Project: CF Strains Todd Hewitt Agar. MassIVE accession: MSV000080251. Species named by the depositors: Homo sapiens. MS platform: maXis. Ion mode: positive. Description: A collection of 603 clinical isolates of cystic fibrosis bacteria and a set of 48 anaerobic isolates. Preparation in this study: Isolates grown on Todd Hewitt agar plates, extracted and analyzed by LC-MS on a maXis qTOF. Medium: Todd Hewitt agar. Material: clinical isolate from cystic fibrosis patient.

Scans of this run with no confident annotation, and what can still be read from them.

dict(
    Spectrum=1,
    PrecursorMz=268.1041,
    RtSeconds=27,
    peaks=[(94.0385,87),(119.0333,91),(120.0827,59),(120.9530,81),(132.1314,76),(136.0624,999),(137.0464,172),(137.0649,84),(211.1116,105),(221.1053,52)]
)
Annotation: [M+H]+ of C10H13N5O4, probably Adenosine, Nc1ncnc2c1ncn2C1OC(CO)C(O)C1O. Class: Purine nucleosides. Confidence 0.82.
Peaks: 119.0333 = C4H7O4+; 94.0385 = C4H4N3+
Chance of each structure for C10H13N5O4 [M+H]+: Adenosine, Nc1ncnc2c1ncn2C1OC(CO)C(O)C1O, p=0.82; other, p=0.18

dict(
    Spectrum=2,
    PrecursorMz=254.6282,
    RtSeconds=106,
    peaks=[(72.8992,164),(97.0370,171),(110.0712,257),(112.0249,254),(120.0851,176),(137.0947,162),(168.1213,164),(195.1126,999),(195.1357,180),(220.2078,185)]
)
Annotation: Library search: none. No formula scored well.

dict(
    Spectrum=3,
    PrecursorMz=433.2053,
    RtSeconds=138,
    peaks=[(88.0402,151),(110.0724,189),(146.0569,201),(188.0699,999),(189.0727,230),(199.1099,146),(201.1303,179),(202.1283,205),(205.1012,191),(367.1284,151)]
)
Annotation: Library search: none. No formula scored well. Low-mass fragments fit 88.0402 C3H6NO2+.

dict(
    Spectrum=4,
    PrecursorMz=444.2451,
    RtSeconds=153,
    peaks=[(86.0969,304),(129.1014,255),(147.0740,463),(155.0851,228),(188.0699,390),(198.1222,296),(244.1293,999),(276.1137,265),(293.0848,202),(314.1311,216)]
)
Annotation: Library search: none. No formula scored well. Low-mass fragments fit 155.0851 C12H11+, 86.0969 C5H12N+.

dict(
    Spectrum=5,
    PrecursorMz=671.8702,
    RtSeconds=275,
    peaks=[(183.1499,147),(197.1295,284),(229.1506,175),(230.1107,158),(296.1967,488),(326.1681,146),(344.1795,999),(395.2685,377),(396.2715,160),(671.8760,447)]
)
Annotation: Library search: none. No formula scored well.

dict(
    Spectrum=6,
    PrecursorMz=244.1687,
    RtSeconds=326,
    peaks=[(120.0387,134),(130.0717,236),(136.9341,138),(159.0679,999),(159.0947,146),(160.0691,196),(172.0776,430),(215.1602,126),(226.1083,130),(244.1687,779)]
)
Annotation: Ion C16H22NO+, likely [M+H]+ of C16H21NO; structure open. Much of the strong signal is not assigned to this ion.

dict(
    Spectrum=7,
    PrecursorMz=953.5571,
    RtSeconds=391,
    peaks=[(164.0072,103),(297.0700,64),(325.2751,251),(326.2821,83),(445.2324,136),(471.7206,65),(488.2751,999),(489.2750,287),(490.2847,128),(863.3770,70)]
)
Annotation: Probably LPE 17:1, C22H44NO7P, as [2M+Na]+. This ion alone may not settle the call. Confidence 0.82.
Peaks: 164.0072 = C2H8NNaO4P+

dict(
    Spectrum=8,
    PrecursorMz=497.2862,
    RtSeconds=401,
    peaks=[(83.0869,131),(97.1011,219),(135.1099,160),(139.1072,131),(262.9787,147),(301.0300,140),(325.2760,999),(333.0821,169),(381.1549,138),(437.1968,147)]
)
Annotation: Tentative composition C23H46O9P+. Much of the strong signal is not assigned to this ion.

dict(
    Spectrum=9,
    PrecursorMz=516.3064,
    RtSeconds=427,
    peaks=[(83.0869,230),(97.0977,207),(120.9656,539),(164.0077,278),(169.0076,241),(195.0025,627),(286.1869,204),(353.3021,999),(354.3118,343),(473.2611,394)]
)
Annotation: Probably LPE 19:1, C24H48NO7P, as [M+Na]+.

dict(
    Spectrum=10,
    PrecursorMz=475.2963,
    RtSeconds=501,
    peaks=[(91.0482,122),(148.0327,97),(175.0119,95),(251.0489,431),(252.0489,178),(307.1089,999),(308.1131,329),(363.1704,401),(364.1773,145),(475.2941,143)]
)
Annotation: Tentative composition C28H44O4P+. Confidence 0.58.
Peaks: 475.2941 = C28H44O4P+ (precursor); 363.1704 = C20H28O4P+; 307.1089 = C16H20O4P+
Chance of each structure for C28H43O4P [M+H]+: bis(2,4-ditert-butylphenyl) hydrogen phosphate, CC(C)(C)c1ccc(OP(=O)(O)Oc2ccc(C(C)(C)C)cc2C(C)(C)C)c(C(C)(C)C)c1, p=0.20; CC(C)(C)CC(C)(C)c1ccc(OP(=O)(O)Oc2ccc(C(C)(C)CC(C)(C)C)cc2)cc1, p=0.17; other, p=0.63

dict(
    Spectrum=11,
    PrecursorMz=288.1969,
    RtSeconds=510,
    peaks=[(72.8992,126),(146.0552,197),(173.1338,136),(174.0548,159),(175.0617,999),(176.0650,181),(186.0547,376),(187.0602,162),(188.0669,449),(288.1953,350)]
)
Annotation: Tentative composition C18H26NO2+.

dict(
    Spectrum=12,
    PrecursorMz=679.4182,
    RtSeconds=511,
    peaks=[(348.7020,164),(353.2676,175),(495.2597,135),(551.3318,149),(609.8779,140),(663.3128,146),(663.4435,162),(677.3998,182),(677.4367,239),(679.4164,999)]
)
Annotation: Tentative composition C39H60NaO8+. This ion alone may not settle the call.

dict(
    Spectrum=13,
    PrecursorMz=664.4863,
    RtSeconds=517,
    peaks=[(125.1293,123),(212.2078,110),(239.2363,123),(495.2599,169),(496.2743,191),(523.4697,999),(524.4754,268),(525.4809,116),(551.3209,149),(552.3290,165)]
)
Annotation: Tentative composition C35H71NO8P+. Class: Glycerophospholipids. Confidence 0.75.
Peaks: 523.4697 = C33H63O4+; 239.2363 = C16H31O+

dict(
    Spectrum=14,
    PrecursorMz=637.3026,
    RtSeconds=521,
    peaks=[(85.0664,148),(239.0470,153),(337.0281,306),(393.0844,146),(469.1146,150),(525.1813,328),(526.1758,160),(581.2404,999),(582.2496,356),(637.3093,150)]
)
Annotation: Tentative composition C23H46N6NaO13+. Confidence 0.69.
Peaks: 581.2404 = C19H38N6NaO13+ loss of C4H8; 469.1146 = C11H22N6NaO13+
Chance of each structure for C23H46N6O13 [M+Na]+: Neomycin, NCC1OC(OC2C(CO)OC(OC3C(O)C(N)CC(N)C3OC3OC(CN)C(O)C(O)C3N)C2O)C(N)C(O)C1O, p=0.25; other, p=0.75

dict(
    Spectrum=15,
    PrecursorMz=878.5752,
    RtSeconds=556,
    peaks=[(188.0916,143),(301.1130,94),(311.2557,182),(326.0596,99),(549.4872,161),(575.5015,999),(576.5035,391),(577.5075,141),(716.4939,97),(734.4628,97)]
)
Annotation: Probably PI 36:3, C45H81O13P, as [M+NH4]+. Confidence 0.75.
Peaks: 575.5015 = C37H67O4+; 549.4872 = C35H65O4+; 311.2557 = C19H35O3+; 188.0916 = C8H14NO4+

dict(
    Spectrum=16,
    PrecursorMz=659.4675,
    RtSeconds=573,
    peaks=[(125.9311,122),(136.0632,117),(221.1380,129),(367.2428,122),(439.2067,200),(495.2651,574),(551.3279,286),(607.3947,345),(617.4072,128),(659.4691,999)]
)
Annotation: Tentative composition C34H68NaO10+. This ion alone may not settle the call. Much of the strong signal is not assigned to this ion.

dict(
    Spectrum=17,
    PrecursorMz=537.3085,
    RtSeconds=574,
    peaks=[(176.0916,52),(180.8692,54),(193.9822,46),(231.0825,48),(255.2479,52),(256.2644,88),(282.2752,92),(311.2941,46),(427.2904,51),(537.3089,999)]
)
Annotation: Tentative composition C31H47NaO4P+. This ion alone may not settle the call.

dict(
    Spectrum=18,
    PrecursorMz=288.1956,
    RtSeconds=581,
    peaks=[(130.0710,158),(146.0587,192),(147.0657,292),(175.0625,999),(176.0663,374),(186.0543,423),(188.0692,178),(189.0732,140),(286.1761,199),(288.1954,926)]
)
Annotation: Composition C18H26NO2+; not identified further.

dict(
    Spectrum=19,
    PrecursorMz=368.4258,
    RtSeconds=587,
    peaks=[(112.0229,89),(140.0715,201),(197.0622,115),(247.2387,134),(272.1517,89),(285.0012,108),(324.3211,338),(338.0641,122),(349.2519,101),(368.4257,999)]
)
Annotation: Tentative composition C25H54N+.

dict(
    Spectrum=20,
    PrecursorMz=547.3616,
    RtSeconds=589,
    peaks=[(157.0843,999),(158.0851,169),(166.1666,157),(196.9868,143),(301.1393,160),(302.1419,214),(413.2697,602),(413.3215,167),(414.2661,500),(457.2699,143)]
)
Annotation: Tentative composition C32H51O7+.

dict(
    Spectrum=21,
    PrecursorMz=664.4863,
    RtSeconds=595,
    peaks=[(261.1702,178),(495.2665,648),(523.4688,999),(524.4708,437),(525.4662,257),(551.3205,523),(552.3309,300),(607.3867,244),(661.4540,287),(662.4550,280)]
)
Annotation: Tentatively the lipid PE 30:0 (C35H70NO8P, [M+H]+). Much of the strong signal is not assigned to this ion.

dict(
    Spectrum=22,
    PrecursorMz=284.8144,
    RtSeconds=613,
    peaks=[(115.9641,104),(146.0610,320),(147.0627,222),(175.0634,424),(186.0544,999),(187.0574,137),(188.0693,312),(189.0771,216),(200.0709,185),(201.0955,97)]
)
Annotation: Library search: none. No formula scored well.

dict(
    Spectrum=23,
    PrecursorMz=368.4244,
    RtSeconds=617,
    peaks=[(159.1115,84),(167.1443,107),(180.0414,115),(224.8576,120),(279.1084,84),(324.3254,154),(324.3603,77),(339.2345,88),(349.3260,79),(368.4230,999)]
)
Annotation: Tentative composition C25H54N+. This scan alone may not settle the call.

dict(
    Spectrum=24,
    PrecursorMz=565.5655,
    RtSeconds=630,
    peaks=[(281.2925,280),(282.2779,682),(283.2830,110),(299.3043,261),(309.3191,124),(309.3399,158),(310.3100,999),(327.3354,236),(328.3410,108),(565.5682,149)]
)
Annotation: Tentatively N-[2-(hexadecanoylamino)ethyl]octadecanamide, CCCCCCCCCCCCCCCCCC(=O)NCCNC(=O)CCCCCCCCCCCCCCC or a related isomer (C36H72N2O2, [M+H]+). Confidence 0.68.
Peaks: 565.5682 = C36H73N2O2+ (precursor); 327.3354 = C20H43N2O+; 310.3100 = C20H40NO+; 299.3043 = C18H39N2O+; 282.2779 = C18H36NO+; 281.2925 = C18H37N2+
Chance of each structure for C36H72N2O2 [M+H]+: N-[2-(hexadecanoylamino)ethyl]octadecanamide, CCCCCCCCCCCCCCCCCC(=O)NCCNC(=O)CCCCCCCCCCCCCCC, p=0.68; other, p=0.32

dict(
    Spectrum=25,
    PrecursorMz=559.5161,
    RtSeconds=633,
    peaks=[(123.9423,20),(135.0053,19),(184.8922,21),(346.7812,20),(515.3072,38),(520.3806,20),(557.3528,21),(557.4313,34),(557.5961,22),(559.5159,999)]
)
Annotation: Tentative composition C34H68N2NaO2+. This ion alone may not settle the call.

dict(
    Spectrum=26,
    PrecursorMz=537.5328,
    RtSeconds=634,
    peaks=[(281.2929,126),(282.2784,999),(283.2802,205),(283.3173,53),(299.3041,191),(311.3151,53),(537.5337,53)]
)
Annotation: Tentative composition C34H69N2O2+. This scan alone may not settle the call. Confidence 0.80.
Peaks: 537.5337 = C34H69N2O2+ (precursor); 299.3041 = C18H39N2O+; 282.2784 = C18H36NO+; 281.2929 = C18H37N2+
Chance of each structure for C34H68N2O2 [M+H]+: N-[2-(hexadecanoylamino)ethyl]hexadecanamide, CCCCCCCCCCCCCCCC(=O)NCCNC(=O)CCCCCCCCCCCCCCC, p=0.15; other, p=0.85

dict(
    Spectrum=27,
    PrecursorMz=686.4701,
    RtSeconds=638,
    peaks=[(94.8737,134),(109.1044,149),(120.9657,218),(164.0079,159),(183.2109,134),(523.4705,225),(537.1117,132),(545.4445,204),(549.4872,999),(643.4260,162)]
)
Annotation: Tentatively the lipid PE 30:0 (C35H70NO8P, [M+Na]+). Confidence 0.58.
Peaks: 643.4260 = C33H65NaO8P+ loss of C2H5N; 183.2109 = C13H27+; 164.0079 = C2H8NNaO4P+

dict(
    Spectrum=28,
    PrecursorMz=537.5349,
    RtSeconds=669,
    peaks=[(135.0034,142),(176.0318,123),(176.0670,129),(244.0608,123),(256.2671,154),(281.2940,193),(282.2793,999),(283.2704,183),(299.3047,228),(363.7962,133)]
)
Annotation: Tentative composition C34H69N2O2+.

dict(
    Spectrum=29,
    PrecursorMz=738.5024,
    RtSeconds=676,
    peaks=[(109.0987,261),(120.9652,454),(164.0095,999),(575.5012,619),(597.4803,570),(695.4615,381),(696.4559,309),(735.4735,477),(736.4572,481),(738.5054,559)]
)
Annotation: Ion C39H74NNaO8P+, likely [M+Na]+ of C39H74NO8P; structure open.

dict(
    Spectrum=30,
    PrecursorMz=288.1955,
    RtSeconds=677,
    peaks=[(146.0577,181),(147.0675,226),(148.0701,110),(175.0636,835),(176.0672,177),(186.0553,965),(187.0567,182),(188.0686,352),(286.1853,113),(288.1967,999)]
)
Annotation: Composition C18H26NO2+; not identified further. This scan alone may not settle the call.

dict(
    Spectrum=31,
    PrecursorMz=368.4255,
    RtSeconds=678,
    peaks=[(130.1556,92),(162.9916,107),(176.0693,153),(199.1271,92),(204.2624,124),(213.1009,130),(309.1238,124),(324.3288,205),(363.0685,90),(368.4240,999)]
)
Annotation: Tentative composition C25H54N+. This scan alone may not settle the call.

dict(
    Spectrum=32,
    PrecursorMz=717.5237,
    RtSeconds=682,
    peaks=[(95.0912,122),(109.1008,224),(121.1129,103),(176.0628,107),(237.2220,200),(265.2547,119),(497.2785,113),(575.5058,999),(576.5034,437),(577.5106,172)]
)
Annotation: Tentative composition C39H75NO8P+. The selected precursor is its M+1 isotope peak. Confidence 0.56.

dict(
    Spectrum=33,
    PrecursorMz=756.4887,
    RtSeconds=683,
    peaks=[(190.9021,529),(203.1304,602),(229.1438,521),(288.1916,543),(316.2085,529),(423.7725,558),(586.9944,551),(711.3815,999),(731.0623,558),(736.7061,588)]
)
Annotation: Tentative composition C40H70NO12+. Much of the strong signal is not assigned to this ion.

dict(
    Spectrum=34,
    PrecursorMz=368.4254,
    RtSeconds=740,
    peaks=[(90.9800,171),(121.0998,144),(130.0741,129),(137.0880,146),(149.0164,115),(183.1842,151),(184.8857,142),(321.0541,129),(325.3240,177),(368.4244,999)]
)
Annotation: Tentative composition C25H54N+. This scan alone may not settle the call. Much of the strong signal is not assigned to this ion.
